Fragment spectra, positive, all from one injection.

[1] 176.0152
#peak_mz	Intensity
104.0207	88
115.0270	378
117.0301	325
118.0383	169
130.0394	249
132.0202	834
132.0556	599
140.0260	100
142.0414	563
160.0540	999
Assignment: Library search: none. No formula scored well. Low-mass fragments fit 130.0394 C7H4N3+. Eluted at 15 s.

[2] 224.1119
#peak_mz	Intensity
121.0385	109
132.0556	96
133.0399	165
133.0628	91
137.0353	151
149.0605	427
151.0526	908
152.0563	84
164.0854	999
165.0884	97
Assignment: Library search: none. No formula scored well. Eluted at 16 s.

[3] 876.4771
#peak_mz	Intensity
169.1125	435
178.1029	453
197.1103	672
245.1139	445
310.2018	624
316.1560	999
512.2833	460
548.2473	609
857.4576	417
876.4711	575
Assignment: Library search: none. No formula scored well. Eluted at 26 s.

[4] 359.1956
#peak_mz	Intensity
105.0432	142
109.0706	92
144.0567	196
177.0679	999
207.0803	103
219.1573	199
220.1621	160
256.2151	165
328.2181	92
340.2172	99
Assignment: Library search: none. No formula scored well. Eluted at 29 s.

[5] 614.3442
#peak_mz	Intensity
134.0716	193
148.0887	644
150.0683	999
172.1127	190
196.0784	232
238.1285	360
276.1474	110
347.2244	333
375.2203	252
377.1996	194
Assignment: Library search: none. No formula scored well. Low-mass fragments fit 172.1127 C12H14N+, 134.0716 C7H8N3+. Eluted at 32 s.

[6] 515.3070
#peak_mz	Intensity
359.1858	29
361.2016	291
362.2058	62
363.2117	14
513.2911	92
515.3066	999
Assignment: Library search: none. Candidate ion formulas, none certain: C24H43N4O8+ 0.12. Eluted at 33 s.

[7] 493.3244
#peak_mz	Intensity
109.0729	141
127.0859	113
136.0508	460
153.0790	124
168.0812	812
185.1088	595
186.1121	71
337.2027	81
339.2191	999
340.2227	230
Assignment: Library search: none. No formula scored well. Low-mass fragments fit 168.0812 C12H10N+. Eluted at 34 s.

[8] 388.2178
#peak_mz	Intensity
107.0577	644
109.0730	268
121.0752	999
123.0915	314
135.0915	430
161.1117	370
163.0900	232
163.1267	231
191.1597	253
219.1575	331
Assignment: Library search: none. No formula scored well. Low-mass fragments fit 135.0915 C8H11N2+, 123.0915 C7H11N2+. Eluted at 50 s.

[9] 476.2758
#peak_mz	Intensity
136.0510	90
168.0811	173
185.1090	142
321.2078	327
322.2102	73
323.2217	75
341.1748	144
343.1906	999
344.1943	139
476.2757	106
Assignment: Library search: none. Candidate ion formulas, none certain: C25H38N3O6+ 0.19. Low-mass fragments fit 168.0811 C12H10N+. Eluted at 104 s.

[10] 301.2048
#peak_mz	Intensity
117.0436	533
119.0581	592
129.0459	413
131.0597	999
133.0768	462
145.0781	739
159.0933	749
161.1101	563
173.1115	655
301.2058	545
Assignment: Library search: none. No formula scored well. Eluted at 119 s.

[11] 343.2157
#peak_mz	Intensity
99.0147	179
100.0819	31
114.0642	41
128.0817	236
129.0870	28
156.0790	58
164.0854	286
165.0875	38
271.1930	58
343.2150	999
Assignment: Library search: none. No formula scored well. Low-mass fragments fit 128.0817 C5H10N3O+. Eluted at 125 s.

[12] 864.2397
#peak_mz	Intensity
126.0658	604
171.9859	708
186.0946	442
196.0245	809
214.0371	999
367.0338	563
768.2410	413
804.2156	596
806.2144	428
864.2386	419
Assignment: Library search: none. No formula scored well. Neutral losses: C2H4O2 to 804.2156. Low-mass fragments fit 126.0658 C5H8N3O+. Eluted at 146 s.

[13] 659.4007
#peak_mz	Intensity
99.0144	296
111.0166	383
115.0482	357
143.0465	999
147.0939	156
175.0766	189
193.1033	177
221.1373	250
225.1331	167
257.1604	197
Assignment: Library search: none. No formula scored well. Eluted at 223 s.

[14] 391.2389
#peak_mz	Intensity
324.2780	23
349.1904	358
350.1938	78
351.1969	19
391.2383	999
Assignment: Tentative composition C25H31N2O2+. Eluted at 243 s.
Peak formulas, by exact mass: 391.2383 C25H31N2O2+ (precursor) | 349.1904 C22H25N2O2+ (C3H6 lost)

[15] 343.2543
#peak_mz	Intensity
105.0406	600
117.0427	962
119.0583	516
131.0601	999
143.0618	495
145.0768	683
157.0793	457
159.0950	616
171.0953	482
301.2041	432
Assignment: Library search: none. No formula scored well. Low-mass fragments fit 131.0601 C8H7N2+. Eluted at 255 s.

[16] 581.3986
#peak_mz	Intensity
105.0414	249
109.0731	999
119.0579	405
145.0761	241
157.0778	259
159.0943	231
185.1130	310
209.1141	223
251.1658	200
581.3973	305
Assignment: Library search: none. No formula scored well. Low-mass fragments fit 145.0761 C9H9N2+. Eluted at 279 s.

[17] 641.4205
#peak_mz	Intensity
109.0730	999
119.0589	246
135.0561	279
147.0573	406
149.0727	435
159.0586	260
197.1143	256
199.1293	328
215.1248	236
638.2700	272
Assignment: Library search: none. No formula scored well. Eluted at 280 s.

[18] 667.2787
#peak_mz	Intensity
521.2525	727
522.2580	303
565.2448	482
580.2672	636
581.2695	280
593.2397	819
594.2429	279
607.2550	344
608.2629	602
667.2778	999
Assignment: Ion C37H39N4O8+, likely [M+H]+ of C37H38N4O8; structure open. Eluted at 319 s.

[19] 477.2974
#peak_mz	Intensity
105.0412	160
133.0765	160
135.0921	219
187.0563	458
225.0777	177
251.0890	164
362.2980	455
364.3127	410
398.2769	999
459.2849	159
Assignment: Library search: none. No formula scored well. Neutral losses: H2O to 459.2849. Low-mass fragments fit 135.0921 C8H11N2+, 133.0765 C8H9N2+. Eluted at 325 s.

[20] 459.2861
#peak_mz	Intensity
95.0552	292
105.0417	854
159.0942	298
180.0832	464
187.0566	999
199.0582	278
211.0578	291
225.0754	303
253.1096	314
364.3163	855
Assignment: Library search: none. No formula scored well. Eluted at 329 s.

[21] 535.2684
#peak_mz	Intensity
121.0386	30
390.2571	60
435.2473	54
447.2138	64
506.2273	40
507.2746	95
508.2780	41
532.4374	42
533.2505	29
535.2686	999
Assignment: Tentative composition C30H40NaO7+. A better scan would help confirm this. Eluted at 335 s.

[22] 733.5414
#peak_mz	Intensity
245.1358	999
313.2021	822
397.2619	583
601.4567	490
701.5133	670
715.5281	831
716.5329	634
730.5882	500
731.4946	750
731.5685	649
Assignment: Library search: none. No formula scored well. Neutral losses: H2O to 715.5281, CH4O to 701.5133. Eluted at 336 s.

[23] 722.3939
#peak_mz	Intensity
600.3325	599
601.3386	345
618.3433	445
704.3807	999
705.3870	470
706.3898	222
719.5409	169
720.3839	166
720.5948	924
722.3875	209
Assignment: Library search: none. No formula scored well. Neutral losses: H2O to 704.3807. Eluted at 339 s.

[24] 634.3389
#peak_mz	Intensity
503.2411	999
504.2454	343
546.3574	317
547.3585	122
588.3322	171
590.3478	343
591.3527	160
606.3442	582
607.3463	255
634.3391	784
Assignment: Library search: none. No formula scored well. Neutral losses: CO to 606.3442, CO2 to 590.3478, CH2O2 to 588.3322. Eluted at 354 s.

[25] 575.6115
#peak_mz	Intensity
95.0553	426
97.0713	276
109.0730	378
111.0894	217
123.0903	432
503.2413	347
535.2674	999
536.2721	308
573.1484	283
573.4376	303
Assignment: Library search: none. No formula scored well. Eluted at 365 s.

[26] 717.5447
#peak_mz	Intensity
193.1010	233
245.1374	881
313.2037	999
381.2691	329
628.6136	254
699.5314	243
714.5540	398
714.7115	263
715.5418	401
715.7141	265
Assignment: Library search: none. No formula scored well. Neutral losses: H2O to 699.5314. Eluted at 391 s.

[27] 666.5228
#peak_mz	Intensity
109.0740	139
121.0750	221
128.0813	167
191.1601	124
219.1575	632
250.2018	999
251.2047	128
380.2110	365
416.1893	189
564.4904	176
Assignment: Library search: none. No formula scored well. Low-mass fragments fit 128.0813 C5H10N3O+. Eluted at 502 s.

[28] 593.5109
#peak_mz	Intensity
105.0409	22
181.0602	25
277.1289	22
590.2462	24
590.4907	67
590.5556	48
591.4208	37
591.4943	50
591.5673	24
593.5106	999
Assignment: Likely inorganic or metal-containing ion. A better scan would help confirm this. Eluted at 519 s.

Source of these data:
Species: Moorena bouillonii
Mass spectrometer: impact HD
Shrimp association: shrimp
Material: cyanobacterial biomass
Setting: Saipan
Latitude and longitude as deposited: 15.16 N, 145.76 E
Extract: dichloromethane-methanol (2:1)
Dataset: Moorena bouillonii extracts
Keywords: Cyanobacterium, Moorena bouillonii
Repository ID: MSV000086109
